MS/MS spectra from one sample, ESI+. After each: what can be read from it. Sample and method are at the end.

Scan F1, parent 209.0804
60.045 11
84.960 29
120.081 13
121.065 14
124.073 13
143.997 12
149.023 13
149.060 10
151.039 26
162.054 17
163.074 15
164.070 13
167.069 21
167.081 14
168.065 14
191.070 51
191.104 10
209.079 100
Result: Losses from the precursor: H2O to 191.070, C2H2O to 167.069, CH2O2 to 163.074, C2H4O2 to 149.060. By mass alone: 167.081 C8H11N2O2+, 121.065 C8H9O+, 60.045 C2H6NO+. Formula: undetermined. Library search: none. tR 76 s.

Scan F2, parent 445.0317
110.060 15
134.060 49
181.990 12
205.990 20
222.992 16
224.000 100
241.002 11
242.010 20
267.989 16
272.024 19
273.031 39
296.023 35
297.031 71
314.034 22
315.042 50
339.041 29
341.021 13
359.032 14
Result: Losses from the precursor: C3H2O3 to 359.032. By mass alone: 110.060 C6H8NO+. Formula: undetermined. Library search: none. tR 73 s.

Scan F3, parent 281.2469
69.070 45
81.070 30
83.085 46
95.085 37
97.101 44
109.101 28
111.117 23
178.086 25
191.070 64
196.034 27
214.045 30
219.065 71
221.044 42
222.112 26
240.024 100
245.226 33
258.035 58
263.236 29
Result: Composition C18H33O2+; not identified further. tR 79 s.
Peaks: m/z 263.236 C18H31O+ | m/z 245.226 C18H29+ | m/z 111.117 C8H15+ | m/z 109.101 C8H13+ | m/z 97.101 C7H13+ | m/z 95.085 C7H11+ | m/z 83.085 C6H11+ | m/z 81.070 C6H9+ | m/z 69.070 C5H9+

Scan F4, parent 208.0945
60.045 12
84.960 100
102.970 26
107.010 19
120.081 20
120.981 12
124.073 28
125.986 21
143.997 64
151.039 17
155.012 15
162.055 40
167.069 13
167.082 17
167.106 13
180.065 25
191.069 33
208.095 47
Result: Best ion formula, uncertain: C9H15NNaO3+. This ion alone may not settle the call. Much of the strong signal is not assigned to this ion. tR 80 s.

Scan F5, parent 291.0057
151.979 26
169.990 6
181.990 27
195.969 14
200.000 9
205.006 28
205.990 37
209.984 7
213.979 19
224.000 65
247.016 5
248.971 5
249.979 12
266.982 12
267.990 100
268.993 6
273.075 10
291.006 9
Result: Likely iron adduct ion: FeC11H11N2O4+. tR 79 s.

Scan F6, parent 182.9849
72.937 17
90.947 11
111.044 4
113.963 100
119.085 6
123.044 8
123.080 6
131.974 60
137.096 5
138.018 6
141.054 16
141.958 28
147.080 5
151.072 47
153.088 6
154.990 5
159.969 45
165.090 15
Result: Likely iron adduct ion: FeC5H7N2O2+. A better scan would help confirm this. tR 80 s.

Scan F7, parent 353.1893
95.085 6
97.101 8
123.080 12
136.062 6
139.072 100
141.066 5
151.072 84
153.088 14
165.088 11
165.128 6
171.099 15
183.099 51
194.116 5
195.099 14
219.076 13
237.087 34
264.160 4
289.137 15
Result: By mass alone: 141.066 C6H9N2O2+, 136.062 C5H6N5+, 123.080 C8H11O+, 97.101 C7H13+, 95.085 C7H11+. Formula: undetermined. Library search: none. tR 79 s.

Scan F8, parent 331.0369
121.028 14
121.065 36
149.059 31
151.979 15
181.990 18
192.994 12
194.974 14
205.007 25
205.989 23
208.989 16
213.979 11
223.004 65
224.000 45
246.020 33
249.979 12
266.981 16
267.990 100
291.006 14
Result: By mass alone: 121.065 C8H9O+. Formula: undetermined. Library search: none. tR 80 s.

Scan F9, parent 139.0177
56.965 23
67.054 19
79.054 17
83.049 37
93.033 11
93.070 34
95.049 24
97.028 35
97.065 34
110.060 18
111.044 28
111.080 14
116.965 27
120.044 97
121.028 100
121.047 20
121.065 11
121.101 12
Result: Formula: undetermined. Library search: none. tR 81 s.

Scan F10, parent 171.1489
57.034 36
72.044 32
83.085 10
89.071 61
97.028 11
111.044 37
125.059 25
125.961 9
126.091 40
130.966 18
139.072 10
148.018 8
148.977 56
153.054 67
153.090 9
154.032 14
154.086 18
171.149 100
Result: Composition C9H19N2O+; not identified further. A better scan would help confirm this. tR 79 s.

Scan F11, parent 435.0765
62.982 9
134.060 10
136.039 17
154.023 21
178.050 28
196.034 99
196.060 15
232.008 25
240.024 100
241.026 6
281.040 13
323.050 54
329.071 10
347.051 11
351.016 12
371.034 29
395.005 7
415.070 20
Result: Losses from the precursor: HF to 415.070. Formula: undetermined. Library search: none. tR 78 s.

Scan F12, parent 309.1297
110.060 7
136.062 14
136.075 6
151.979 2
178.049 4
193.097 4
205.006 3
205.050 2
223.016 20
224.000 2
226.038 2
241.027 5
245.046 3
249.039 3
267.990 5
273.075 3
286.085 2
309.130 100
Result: Best ion formula, uncertain: C14H22NaO6+. A better scan would help confirm this. tR 79 s.

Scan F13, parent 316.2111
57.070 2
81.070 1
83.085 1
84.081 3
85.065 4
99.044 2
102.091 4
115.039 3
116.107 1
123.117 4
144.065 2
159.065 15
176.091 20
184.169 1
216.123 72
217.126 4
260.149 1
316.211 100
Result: Tentatively COC(=O)CCC(=O)OCCN1C(C)(C)CC(O)CC1(C)C (C16H29NO5, [M+H]+). tR 76 s.
Candidates for C16H29NO5 [M+H]+, with the chance of each: COC(=O)CCC(=O)OCCN1C(C)(C)CC(O)CC1(C)C 66% | C=C(CC(=O)OC)OOCCN1C(C)(C)CC(O)CC1(C)C 6% | COC(=O)CCC(=O)OCCN1C(C)(C)CCC(O)C1(C)C 3% | none of these 25%
Peaks: m/z 316.211 C16H30NO5+ precursor | m/z 216.123 C10H18NO4+ | m/z 176.091 C7H14NO4+ | m/z 159.065 C7H11O4+ | m/z 123.117 C9H15+ | m/z 115.039 C5H7O3+ | m/z 102.091 C5H12NO+ | m/z 85.065 C5H9O+

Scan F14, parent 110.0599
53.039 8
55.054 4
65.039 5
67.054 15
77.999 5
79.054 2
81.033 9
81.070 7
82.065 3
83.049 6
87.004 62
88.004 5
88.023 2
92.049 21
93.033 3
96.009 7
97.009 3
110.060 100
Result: Ion C6H8NO+, likely [M+H]+ of C6H7NO; structure open. tR 73 s.

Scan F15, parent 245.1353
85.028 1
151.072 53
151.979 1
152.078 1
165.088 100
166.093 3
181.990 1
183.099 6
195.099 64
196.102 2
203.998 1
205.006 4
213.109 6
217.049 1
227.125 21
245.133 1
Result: Ion C8H17N6O3+, likely [M+H]+ of C8H16N6O3; structure open. tR 77 s.
Candidates for C8H16N6O3 [M+H]+, with the chance of each: COCNc1nc(NCO)nc(NCOC)n1 30% | COCN(COC)c1nc(N)nc(NCO)n1 18% | none of these 52%
Peaks: m/z 245.133 C8H17N6O3+ precursor | m/z 227.125 C8H15N6O2+ | m/z 213.109 C7H13N6O2+ | m/z 195.099 C7H11N6O+ | m/z 183.099 C6H11N6O+ | m/z 165.088 C6H9N6+

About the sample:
Organism or sample type: Alternaria
Instrument: Q Exactive
Extract: ethyl acetate
Method: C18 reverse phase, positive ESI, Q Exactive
Time: 3 weeks
Material: fungal culture extract
Title: Chemical and Genetic Fungal Diversity
Accession: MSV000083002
